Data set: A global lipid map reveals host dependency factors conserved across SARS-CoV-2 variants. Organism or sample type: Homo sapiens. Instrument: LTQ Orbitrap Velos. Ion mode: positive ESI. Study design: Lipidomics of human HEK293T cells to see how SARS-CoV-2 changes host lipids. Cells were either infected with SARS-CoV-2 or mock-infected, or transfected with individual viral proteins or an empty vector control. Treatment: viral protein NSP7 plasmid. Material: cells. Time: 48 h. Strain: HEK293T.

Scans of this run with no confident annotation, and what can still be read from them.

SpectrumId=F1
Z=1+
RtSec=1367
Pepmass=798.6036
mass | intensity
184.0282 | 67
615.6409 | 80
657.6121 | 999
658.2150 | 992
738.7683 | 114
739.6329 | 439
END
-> Composition C45H85NO8P+; not identified further. A better scan would help confirm this.

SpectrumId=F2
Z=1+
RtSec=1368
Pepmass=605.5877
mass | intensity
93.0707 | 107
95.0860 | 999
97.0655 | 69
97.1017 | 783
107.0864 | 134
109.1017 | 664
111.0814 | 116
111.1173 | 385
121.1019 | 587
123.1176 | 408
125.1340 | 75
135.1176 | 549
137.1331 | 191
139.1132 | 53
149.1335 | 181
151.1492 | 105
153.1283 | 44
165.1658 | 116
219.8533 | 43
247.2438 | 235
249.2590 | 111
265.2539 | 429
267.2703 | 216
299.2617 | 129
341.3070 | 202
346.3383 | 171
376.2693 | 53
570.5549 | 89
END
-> Likely inorganic or metal-containing ion. A better scan would help confirm this. Confidence 0.78.

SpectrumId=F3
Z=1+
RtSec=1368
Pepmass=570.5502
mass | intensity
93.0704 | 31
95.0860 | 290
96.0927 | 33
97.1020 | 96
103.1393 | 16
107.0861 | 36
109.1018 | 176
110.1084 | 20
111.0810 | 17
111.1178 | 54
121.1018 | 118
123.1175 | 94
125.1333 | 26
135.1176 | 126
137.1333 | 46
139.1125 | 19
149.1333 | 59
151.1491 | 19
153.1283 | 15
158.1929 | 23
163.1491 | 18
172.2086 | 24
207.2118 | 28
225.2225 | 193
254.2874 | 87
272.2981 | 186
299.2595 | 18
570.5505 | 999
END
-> Small ions: 163.1491 C12H19+, 153.1283 C10H17O+, 151.1491 C11H19+, 149.1333 C11H17+, 139.1125 C9H15O+, 137.1333 C10H17+, 135.1176 C10H15+, 125.1333 C9H17+, 123.1175 C9H15+, 121.1018 C9H13+, 111.1178 C8H15+, 111.0810 C7H11O+, 109.1018 C8H13+, 107.0861 C8H11+, 97.1020 C7H13+, 95.0860 C7H11+, 93.0704 C7H9+.

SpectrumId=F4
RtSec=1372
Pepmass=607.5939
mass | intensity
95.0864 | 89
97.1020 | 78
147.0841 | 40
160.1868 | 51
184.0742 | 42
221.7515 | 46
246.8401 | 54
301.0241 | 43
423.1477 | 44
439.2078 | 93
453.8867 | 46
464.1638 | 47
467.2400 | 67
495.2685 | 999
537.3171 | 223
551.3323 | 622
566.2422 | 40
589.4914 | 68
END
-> Small ions: 97.1020 C7H13+, 95.0864 C7H11+.

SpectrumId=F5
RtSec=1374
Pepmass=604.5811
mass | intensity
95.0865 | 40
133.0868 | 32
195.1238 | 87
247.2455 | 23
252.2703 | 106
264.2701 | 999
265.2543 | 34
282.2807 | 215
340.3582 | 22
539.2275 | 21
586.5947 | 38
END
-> Ranked ion formulas (unconfirmed): C41H75NNa+ (score 0.29, explains 44%); C38H74N3O2+ (score 0.15, explains 62%).

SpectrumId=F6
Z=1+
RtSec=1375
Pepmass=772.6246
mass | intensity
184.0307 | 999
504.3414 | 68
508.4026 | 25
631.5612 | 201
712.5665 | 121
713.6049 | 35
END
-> Tentative composition C44H87NO7P+. A better scan would help confirm this.

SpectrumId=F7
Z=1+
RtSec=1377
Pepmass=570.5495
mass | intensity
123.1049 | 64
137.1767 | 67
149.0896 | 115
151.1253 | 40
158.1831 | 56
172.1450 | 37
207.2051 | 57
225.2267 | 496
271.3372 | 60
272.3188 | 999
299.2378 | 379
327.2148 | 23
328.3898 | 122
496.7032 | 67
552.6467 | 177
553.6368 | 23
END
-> Tentative composition C35H72NO4+. A better scan would help confirm this. Much of the strong signal is not assigned to this ion.

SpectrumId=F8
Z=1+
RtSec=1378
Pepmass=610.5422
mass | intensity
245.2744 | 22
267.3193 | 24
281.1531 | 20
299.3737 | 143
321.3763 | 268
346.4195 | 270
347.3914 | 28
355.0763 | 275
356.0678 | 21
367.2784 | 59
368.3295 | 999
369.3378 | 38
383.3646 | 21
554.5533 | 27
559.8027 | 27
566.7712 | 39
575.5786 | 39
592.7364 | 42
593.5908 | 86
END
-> Composition C37H72NO5+; not identified further. A better scan would help confirm this. Confidence 0.94.

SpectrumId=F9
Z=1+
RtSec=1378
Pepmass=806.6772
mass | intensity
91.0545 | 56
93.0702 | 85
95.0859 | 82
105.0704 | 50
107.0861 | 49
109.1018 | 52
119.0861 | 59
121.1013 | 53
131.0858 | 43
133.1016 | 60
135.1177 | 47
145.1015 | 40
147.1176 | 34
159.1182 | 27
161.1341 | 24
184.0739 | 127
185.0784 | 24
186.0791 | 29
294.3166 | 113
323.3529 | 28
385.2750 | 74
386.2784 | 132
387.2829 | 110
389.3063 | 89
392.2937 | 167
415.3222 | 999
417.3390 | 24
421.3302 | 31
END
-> Small ions: 133.1016 C10H13+, 121.1013 C9H13+, 119.0861 C9H11+, 109.1018 C8H13+, 105.0704 C8H9+, 95.0859 C7H11+, 93.0702 C7H9+, 91.0545 C7H7+.

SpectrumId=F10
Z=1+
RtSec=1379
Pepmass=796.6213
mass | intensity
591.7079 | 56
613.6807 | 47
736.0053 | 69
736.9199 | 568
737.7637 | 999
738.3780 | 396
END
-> Tentative composition C44H88NNaO7P+. A better scan would help confirm this. Much of the strong signal is not assigned to this ion.

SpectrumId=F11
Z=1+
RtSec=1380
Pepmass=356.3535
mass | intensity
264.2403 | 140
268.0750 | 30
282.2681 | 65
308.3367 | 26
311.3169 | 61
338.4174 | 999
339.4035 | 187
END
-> Composition C22H46NO2+; not identified further. Much of the strong signal is not assigned to this ion.

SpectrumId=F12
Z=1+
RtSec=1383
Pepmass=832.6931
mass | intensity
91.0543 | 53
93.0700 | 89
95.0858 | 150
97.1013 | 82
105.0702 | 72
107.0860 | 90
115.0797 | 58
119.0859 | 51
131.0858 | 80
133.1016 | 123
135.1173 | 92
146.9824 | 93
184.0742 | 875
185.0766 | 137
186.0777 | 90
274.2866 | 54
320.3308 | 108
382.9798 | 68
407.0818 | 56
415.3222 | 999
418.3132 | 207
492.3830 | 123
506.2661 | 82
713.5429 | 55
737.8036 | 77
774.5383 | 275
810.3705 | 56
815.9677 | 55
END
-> Small ions: 135.1173 C10H15+, 133.1016 C10H13+, 131.0858 C10H11+, 119.0859 C9H11+, 107.0860 C8H11+, 105.0702 C8H9+, 97.1013 C7H13+, 95.0858 C7H11+, 93.0700 C7H9+, 91.0543 C7H7+.

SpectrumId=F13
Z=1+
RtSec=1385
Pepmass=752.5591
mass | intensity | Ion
93.0704 | 33 | 
95.0861 | 109 | C7H11+
97.0653 | 79 | C6H9O+
97.1017 | 81 | C7H13+
107.0861 | 39 | 
109.1018 | 74 | C8H13+
111.1175 | 40 | C8H15+
120.9668 | 600 | 
121.1019 | 95 | C9H13+
123.1175 | 41 | C9H15+
135.1176 | 88 | C10H15+
145.9986 | 132 | C2H6NNaO3P+
149.1334 | 42 | C11H17+
164.0093 | 999 | C2H8NNaO4P+
176.9934 | 41 | C3H7NaO5P+
184.0745 | 56 | 
186.0789 | 28 | 
261.2593 | 44 | C19H33+
279.2699 | 408 | C19H35O+
293.2856 | 63 | C20H37O+
386.2451 | 81 | C18H38NNaO4P+
417.2399 | 77 | C19H39NaO6P+
469.2715 | 294 | C23H43NaO6P+
589.5588 | 334 | C39H73O3+
611.5409 | 247 | C39H72NaO3+
629.5512 | 49 | C39H74NaO4+
709.5184 | 924 | C39H75NaO7P+
752.5601 | 127 | C41H80NNaO7P+ (precursor)
END
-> Tentative composition C41H80NNaO7P+. Class: Glycerophospholipids. A better scan would help confirm this. Confidence 0.88.

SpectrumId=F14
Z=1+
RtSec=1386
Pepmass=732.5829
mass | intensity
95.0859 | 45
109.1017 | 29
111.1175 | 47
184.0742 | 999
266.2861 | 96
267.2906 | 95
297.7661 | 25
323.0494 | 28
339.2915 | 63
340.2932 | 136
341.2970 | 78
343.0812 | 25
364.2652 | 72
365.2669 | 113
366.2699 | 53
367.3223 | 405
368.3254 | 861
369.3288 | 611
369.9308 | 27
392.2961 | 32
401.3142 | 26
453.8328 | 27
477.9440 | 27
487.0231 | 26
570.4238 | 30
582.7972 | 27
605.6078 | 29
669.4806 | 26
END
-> Tentative composition C41H81NO7P+. What was isolated is the M+2 isotope of that ion. Confidence 0.74.

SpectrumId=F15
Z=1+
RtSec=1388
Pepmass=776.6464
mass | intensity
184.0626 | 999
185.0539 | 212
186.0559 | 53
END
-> Tentative composition C44H89NO7P+. What was isolated is the M+2 isotope of that ion.

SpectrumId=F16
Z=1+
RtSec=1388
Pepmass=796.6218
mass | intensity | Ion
146.9824 | 718 | C2H5NaO4P+
265.2541 | 21 | 
591.5735 | 536 | C39H75O3+
613.5553 | 253 | C39H74NaO3+
737.5485 | 999 | C41H79NaO7P+
796.6196 | 113 | C44H88NNaO7P+ (precursor)
END
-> Tentative composition C44H88NNaO7P+. Class: Glycerophospholipids. Confidence 0.80.

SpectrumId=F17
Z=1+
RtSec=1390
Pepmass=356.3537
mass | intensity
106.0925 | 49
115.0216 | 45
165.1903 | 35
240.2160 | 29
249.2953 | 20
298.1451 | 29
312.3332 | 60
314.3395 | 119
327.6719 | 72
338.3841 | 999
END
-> Composition C22H46NO2+; not identified further. Much of the strong signal is not assigned to this ion.

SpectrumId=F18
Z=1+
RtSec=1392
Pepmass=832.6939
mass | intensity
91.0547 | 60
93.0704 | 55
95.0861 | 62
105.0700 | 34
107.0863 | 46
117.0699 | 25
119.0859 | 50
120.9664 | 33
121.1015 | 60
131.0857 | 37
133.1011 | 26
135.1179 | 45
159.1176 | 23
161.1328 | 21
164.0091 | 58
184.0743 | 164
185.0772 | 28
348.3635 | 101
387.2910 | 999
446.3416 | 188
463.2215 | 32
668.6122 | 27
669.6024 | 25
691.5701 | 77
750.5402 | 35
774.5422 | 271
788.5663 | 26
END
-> Small ions: 121.1015 C9H13+, 119.0859 C9H11+, 95.0861 C7H11+, 93.0704 C7H9+, 91.0547 C7H7+.

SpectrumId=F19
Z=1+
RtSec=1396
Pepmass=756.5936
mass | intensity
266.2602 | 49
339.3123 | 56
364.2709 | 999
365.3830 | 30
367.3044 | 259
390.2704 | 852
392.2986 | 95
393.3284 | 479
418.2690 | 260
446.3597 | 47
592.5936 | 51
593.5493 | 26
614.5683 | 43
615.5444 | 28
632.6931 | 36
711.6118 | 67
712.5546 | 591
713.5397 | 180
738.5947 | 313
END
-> Composition C43H83NO7P+; not identified further. A better scan would help confirm this.
